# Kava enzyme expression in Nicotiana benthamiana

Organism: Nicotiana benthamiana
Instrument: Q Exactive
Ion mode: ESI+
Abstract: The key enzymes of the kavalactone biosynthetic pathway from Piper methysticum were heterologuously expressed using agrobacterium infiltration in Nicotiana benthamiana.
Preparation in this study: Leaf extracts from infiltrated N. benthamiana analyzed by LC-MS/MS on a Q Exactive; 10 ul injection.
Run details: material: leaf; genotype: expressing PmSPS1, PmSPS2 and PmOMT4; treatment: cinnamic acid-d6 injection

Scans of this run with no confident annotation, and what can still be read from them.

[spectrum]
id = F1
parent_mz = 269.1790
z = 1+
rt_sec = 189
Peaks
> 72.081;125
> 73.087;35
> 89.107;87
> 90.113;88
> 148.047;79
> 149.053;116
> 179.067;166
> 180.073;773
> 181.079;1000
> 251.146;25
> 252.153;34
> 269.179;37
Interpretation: Fragments with one fitting formula: 89.107 C4H13N2+, 72.081 C4H10N+.

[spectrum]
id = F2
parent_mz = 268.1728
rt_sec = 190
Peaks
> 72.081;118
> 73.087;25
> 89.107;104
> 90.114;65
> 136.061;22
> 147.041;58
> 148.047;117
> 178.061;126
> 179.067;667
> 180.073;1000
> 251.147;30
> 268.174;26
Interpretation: Fragments with one fitting formula: 89.107 C4H13N2+, 72.081 C4H10N+.

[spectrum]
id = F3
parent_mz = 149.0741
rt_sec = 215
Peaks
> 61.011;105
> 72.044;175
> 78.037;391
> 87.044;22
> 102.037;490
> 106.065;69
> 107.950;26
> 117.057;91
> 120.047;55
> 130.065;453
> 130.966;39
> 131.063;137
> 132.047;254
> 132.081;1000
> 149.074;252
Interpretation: The ion is C5H13N2OS+. Estimated probability 0.98.
Fragment ions: 149.074: C5H13N2OS+ precursor; 132.047: C5H10NOS+ loss of NH3; 131.063: C5H11N2S+ loss of H2O; 120.047: C4H10NOS+ loss of CH3N; 102.037: C4H8NS+ loss of CH5NO; 78.037: C2H8NS+ loss of C3H5NO; 72.044: C3H6NO+ loss of C2H7NS; 61.011: C2H5S+ loss of C3H8N2O
